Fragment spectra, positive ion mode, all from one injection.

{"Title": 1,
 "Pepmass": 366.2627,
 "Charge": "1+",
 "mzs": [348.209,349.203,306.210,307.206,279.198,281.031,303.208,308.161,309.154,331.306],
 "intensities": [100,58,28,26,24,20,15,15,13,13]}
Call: Ion formula probably C21H36NO4+. Much of the strong signal is not assigned to this ion. RT 32.1 min.

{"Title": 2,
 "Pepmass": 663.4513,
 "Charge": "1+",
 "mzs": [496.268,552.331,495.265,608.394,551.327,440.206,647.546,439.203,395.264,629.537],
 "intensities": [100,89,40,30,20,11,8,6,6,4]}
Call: Ion formula C42H64O4P+; adduct and structure open. RT 32.1 min.

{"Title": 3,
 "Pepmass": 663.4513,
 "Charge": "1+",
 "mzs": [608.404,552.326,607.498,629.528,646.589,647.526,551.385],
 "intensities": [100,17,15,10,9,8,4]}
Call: Ion formula C42H64O4P+; adduct and structure open. A better scan would help confirm this. RT 32.2 min.

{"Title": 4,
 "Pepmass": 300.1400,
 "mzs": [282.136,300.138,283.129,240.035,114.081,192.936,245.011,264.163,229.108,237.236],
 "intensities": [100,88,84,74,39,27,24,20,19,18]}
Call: Losses from the precursor: HCl to 264.163. No confident formula. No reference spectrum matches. RT 32.2 min.

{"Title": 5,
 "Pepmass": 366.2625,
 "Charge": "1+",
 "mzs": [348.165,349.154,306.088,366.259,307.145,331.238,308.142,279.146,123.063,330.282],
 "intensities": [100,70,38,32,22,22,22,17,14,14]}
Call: Ion formula probably C21H36NO4+. A better scan would help confirm this. Much of the strong signal is not assigned to this ion. RT 32.3 min.

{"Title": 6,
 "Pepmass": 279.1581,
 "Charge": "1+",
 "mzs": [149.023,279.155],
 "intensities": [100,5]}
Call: C16H23O4+; most likely C16H22O4 as [M+H]+. No structure assigned. RT 32.4 min.
Peaks: 149.023 C8H5O3+
Candidates for C16H22O4 [M+H]+, with the chance of each: Dibutyl phthalate, CCCCOC(=O)c1ccccc1C(=O)OCCCC (30%) | Diisobutyl phthalate, CC(C)COC(=O)c1ccccc1C(=O)OCC(C)C (9%) | Octyl hydrogen phthalate, CCCCCCCCOC(=O)c1ccccc1C(=O)O (7%) | none of these (54%)

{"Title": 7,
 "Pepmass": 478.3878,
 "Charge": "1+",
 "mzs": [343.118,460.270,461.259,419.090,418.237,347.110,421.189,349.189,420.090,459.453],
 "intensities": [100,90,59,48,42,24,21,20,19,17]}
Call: Ion formula probably C29H52NO4+. Much of the strong signal is not assigned to this ion. RT 32.5 min.

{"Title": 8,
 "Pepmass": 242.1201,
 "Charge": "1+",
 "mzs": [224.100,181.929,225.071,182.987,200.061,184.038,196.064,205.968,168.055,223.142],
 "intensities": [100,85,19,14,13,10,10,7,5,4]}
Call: Ion formula probably C12H20NO2S+. A better scan would help confirm this. Much of the strong signal is not assigned to this ion. RT 32.5 min.

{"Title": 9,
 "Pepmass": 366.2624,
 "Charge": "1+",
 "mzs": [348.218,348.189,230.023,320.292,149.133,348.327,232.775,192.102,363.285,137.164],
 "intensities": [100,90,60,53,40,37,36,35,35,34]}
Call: Ion formula probably C21H36NO4+. RT 32.5 min.

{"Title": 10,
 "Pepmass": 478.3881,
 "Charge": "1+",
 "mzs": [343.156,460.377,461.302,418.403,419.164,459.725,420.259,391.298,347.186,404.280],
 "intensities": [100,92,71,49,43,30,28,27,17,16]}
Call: Ion formula probably C29H52NO4+. Much of the strong signal is not assigned to this ion. RT 32.7 min.

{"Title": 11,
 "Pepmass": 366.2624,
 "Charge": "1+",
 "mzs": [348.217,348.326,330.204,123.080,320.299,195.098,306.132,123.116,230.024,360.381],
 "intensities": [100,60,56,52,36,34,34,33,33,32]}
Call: Ion formula probably C21H36NO4+. A better scan would help confirm this. RT 32.7 min.

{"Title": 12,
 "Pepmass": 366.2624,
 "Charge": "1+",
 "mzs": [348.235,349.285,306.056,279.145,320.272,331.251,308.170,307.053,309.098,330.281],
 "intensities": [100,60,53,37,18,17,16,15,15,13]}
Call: Ion formula probably C21H36NO4+. Much of the strong signal is not assigned to this ion. RT 32.7 min.

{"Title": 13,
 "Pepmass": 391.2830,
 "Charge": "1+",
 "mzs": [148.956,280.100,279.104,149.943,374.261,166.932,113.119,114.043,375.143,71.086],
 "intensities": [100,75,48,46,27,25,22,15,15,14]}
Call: Ion formula probably C24H39O4+. A better scan would help confirm this. Much of the strong signal is not assigned to this ion. RT 32.8 min.

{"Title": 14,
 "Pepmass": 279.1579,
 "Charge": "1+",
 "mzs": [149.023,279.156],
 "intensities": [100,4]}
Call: C16H23O4+; most likely C16H22O4 as [M+H]+. No structure assigned. RT 32.8 min.
Peaks: 149.023 C8H5O3+ | 279.156 C16H23O4+ (precursor)
Candidates for C16H22O4 [M+H]+, with the chance of each: Octyl hydrogen phthalate, CCCCCCCCOC(=O)c1ccccc1C(=O)O (26%) | Dibutyl phthalate, CCCCOC(=O)c1ccccc1C(=O)OCCCC (7%) | Diisobutyl phthalate, CC(C)COC(=O)c1ccccc1C(=O)OCC(C)C (7%) | none of these (60%)

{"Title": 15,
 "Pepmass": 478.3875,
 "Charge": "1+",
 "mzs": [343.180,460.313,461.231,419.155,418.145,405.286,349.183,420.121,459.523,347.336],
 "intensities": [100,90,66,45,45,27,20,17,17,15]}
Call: Ion formula probably C29H52NO4+. Much of the strong signal is not assigned to this ion. RT 32.9 min.

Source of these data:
Instrument: LTQ Velos ETD
Method: LC-MS/MS lipidomics, positive mode
Run type: pooled QC
Title: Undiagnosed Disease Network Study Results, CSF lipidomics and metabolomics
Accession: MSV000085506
